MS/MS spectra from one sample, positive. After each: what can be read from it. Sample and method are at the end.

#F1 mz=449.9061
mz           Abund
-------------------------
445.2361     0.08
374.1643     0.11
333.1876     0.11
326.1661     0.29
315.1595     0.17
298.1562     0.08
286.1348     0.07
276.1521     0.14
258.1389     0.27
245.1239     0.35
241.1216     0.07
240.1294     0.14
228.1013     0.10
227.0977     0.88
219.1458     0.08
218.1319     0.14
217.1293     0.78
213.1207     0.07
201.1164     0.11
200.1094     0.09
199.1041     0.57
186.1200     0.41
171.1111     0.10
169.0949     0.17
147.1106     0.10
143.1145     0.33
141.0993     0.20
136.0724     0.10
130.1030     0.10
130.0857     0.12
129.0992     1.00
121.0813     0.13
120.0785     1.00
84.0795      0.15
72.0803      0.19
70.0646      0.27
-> Low-mass fragments fit 72.0803 C4H10N+, 70.0646 C4H8N+. Often a marker: 70.0646 (proline immonium); isomers are possible. No confident formula. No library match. Retention 237 s.

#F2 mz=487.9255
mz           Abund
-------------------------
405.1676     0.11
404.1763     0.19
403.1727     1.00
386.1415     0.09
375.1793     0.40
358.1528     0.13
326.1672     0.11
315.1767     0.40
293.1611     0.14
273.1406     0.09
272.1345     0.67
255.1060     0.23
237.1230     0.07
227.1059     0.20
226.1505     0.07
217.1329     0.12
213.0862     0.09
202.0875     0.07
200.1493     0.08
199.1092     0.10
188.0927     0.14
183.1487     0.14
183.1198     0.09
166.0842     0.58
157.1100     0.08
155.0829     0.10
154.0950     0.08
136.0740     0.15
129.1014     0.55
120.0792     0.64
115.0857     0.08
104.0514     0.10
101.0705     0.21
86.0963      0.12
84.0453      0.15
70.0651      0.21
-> Low-mass fragments fit 101.0705 C4H9N2O+, 86.0963 C5H12N+, 84.0453 C4H6NO+, 70.0651 C4H8N+. Often a marker: 70.0651 (proline immonium); isomers are possible. No confident formula. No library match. Retention 233 s.

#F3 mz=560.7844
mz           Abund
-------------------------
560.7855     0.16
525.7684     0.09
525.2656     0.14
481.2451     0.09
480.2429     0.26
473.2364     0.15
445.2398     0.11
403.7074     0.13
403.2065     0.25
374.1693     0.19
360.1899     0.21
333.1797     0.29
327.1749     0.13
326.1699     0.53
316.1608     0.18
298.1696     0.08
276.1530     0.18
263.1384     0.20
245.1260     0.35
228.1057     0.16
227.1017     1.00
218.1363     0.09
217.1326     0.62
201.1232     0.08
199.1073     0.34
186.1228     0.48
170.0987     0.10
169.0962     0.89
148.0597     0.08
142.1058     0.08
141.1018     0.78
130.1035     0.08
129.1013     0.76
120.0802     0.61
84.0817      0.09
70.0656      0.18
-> Low-mass fragments fit 120.0802 C8H10N+, 84.0817 C5H10N+, 70.0656 C4H8N+. Often a marker: 120.0802 (phenylalanine immonium), 70.0656 (proline immonium); isomers are possible. No confident formula. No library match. Retention 244 s.

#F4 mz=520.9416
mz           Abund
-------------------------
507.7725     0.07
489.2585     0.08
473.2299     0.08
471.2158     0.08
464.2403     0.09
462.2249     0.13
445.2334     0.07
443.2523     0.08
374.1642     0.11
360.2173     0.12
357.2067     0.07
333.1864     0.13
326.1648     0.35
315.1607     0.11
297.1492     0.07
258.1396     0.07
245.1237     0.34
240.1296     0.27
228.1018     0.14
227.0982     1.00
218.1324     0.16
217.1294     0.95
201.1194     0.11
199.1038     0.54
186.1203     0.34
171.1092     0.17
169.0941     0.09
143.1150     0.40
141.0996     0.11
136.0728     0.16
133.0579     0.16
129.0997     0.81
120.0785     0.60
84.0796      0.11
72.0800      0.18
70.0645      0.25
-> Low-mass fragments fit 72.0800 C4H10N+, 70.0645 C4H8N+. Often a marker: 70.0645 (proline immonium); isomers are possible. No confident formula. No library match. Retention 238 s.

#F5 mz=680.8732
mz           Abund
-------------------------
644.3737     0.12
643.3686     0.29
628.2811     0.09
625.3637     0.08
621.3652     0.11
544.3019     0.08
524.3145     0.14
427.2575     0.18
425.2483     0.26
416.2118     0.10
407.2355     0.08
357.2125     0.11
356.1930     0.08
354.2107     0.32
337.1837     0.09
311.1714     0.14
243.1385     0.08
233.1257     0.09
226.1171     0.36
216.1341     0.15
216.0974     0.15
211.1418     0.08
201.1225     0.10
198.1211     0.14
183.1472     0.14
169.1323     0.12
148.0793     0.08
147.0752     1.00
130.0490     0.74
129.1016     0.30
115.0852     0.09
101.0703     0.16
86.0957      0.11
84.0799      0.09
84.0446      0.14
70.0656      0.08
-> Low-mass fragments fit 101.0703 C4H9N2O+, 86.0957 C5H12N+, 84.0446 C4H6NO+, 70.0656 C4H8N+. No confident formula. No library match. Retention 229 s.

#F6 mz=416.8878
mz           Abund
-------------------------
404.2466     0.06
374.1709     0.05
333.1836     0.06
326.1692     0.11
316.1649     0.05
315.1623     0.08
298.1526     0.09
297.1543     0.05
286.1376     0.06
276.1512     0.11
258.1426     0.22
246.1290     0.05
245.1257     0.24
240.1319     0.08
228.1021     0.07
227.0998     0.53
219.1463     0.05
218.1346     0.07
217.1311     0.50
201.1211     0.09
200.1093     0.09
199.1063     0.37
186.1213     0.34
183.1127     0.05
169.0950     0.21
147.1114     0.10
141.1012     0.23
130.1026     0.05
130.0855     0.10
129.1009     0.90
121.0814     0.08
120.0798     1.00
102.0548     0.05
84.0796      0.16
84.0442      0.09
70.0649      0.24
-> Low-mass fragments fit 102.0548 C4H8NO2+, 84.0442 C4H6NO+, 70.0649 C4H8N+. Often a marker: 70.0649 (proline immonium); isomers are possible. No confident formula. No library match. Retention 228 s.

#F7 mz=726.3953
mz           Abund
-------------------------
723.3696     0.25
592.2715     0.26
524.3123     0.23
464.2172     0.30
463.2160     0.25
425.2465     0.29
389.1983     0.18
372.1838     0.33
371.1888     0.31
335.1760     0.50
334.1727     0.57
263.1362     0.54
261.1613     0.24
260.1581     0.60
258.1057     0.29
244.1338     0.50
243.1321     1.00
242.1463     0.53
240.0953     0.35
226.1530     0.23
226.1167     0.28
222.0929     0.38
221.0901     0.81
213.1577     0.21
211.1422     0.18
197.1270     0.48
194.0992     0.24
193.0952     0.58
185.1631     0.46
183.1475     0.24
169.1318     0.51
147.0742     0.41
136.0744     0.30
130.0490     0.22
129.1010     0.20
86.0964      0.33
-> Low-mass fragments fit 86.0964 C5H12N+. Often a marker: 86.0964 (leucine or isoleucine immonium); isomers are possible. No confident formula. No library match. Retention 234 s.

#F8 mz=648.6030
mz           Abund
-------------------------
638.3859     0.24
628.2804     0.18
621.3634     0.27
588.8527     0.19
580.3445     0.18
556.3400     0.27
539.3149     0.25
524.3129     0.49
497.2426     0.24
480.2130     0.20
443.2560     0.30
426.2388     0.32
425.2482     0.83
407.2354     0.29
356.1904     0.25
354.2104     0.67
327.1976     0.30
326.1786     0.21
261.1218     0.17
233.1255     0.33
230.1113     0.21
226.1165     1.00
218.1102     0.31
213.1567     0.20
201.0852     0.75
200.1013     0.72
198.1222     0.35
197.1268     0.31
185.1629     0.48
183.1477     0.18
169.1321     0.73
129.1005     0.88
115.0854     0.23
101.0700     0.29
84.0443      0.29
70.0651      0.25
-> Low-mass fragments fit 84.0443 C4H6NO+, 70.0651 C4H8N+. Often a marker: 84.0443 (glutamate or glutamine fragment), 70.0651 (proline immonium); isomers are possible. No confident formula. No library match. Retention 228 s.

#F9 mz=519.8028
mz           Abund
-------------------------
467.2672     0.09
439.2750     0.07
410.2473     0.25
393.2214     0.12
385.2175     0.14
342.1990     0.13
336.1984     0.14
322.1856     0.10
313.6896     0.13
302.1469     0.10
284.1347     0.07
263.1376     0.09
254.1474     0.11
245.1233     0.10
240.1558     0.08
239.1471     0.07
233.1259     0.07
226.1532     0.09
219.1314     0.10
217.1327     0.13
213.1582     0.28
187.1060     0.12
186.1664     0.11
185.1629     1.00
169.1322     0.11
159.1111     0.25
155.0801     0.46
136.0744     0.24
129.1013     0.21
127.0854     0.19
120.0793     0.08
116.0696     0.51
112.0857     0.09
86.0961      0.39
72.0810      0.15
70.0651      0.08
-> Low-mass fragments fit 86.0961 C5H12N+, 72.0810 C4H10N+, 70.0651 C4H8N+. Often a marker: 86.0961 (leucine or isoleucine immonium); isomers are possible. No confident formula. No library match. Retention 242 s.

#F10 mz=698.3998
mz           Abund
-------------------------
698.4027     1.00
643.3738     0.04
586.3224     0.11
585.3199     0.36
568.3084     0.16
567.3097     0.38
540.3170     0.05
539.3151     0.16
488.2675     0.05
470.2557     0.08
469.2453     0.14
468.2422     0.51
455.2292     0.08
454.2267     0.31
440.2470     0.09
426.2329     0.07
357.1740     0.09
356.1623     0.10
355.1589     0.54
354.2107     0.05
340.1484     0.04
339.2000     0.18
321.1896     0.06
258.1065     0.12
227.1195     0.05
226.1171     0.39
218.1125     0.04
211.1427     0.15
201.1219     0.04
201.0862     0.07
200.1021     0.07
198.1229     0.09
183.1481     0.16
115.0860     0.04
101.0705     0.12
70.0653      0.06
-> Low-mass fragments fit 115.0860 C5H11N2O+, 101.0705 C4H9N2O+, 70.0653 C4H8N+. No confident formula. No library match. Retention 230 s.

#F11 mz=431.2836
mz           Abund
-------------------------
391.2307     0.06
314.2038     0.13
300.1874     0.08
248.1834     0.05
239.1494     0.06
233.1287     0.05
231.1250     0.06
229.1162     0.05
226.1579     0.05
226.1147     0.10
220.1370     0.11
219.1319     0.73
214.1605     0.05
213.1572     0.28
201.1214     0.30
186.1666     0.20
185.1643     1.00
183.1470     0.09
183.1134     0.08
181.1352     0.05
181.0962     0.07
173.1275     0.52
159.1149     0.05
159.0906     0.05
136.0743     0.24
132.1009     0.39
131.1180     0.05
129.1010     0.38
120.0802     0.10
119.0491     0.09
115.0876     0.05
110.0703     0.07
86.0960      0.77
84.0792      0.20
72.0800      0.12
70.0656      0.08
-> Low-mass fragments fit 120.0802 C8H10N+, 86.0960 C5H12N+, 70.0656 C4H8N+. Often a marker: 86.0960 (leucine or isoleucine immonium); isomers are possible. No confident formula. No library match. Retention 231 s.

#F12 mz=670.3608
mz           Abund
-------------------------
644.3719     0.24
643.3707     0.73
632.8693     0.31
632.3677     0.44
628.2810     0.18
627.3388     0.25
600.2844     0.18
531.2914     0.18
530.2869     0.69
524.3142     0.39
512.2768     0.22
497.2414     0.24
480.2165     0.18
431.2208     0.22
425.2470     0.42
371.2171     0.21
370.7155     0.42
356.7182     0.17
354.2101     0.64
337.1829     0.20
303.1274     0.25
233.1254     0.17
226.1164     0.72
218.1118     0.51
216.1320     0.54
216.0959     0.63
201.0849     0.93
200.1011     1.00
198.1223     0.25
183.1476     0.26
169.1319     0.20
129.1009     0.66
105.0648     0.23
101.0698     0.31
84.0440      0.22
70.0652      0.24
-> Low-mass fragments fit 84.0440 C4H6NO+, 70.0652 C4H8N+. Often a marker: 84.0440 (glutamate or glutamine fragment), 70.0652 (proline immonium); isomers are possible. No confident formula. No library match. Retention 227 s.

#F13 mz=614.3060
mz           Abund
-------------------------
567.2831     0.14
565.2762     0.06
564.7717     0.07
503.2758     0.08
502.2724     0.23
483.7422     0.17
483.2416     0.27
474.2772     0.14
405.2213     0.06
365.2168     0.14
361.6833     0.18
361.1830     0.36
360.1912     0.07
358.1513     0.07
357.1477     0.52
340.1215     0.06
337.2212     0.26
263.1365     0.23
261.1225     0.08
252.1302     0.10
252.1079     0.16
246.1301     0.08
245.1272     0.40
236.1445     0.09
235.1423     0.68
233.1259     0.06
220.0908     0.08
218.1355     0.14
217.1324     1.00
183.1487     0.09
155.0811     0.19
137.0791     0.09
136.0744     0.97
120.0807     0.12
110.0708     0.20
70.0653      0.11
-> Low-mass fragments fit 120.0807 C8H10N+, 110.0708 C5H8N3+, 70.0653 C4H8N+. Often a marker: 110.0708 (histidine immonium); isomers are possible. No confident formula. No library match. Retention 232 s.

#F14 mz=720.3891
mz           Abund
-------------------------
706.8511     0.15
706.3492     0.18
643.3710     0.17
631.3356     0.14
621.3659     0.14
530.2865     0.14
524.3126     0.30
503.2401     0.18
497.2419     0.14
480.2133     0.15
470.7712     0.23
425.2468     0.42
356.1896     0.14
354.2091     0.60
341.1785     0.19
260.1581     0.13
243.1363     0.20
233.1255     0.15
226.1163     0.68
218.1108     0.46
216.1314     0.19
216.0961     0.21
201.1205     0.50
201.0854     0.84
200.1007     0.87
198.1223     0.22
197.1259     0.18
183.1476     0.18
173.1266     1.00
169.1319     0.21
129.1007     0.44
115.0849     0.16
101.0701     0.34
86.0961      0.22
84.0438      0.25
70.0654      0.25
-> Low-mass fragments fit 86.0961 C5H12N+, 84.0438 C4H6NO+, 70.0654 C4H8N+. Often a marker: 86.0961 (leucine or isoleucine immonium), 84.0438 (glutamate or glutamine fragment), 70.0654 (proline immonium); isomers are possible. No confident formula. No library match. Retention 234 s.

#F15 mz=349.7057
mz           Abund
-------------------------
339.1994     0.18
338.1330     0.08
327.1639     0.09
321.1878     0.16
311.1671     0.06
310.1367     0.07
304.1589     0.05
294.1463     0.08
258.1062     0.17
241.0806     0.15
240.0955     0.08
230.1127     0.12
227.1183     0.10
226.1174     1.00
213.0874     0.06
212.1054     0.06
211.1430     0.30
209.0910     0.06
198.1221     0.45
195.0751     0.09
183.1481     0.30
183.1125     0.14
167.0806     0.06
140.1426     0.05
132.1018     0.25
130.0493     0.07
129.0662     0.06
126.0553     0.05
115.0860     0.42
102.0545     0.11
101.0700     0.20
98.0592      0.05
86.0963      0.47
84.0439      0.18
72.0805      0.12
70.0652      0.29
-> Low-mass fragments fit 130.0493 C5H8NO3+, 129.0662 C5H9N2O2+, 126.0553 C6H8NO2+, 115.0860 C5H11N2O+, 102.0545 C4H8NO2+, 86.0963 C5H12N+, 84.0439 C4H6NO+, 72.0805 C4H10N+, 70.0652 C4H8N+. Often a marker: 86.0963 (leucine or isoleucine immonium), 84.0439 (glutamate or glutamine fragment), 70.0652 (proline immonium); isomers are possible. No confident formula. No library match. Retention 231 s.

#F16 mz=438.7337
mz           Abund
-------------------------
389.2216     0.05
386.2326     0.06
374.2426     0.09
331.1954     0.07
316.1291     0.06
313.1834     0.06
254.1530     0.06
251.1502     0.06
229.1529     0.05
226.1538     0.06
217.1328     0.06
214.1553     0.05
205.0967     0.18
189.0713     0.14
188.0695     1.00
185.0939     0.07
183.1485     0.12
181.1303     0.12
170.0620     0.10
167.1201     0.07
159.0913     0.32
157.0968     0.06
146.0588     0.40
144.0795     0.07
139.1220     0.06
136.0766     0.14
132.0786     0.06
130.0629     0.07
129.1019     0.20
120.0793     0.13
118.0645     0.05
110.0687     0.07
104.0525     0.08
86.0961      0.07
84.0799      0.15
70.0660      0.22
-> Low-mass fragments fit 159.0913 C10H11N2+, 136.0766 C8H10NO+, 118.0645 C8H8N+, 86.0961 C5H12N+, 70.0660 C4H8N+. Often a marker: 159.0913 (tryptophan immonium), 70.0660 (proline immonium); isomers are possible. No confident formula. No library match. Retention 244 s.

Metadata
Source given for the study: food metagenome
Acquired on: maXis
Study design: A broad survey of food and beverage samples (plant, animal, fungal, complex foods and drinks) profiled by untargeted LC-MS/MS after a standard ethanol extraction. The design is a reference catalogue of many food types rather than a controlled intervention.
Setting: solid material, frozen
Method: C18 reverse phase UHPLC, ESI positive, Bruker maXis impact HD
Extract: ethanol-water (19:1)
Material: Cheese_cow_soft_bloomy
Project: GFOP - Food - Beverage - Data set 1
Tags: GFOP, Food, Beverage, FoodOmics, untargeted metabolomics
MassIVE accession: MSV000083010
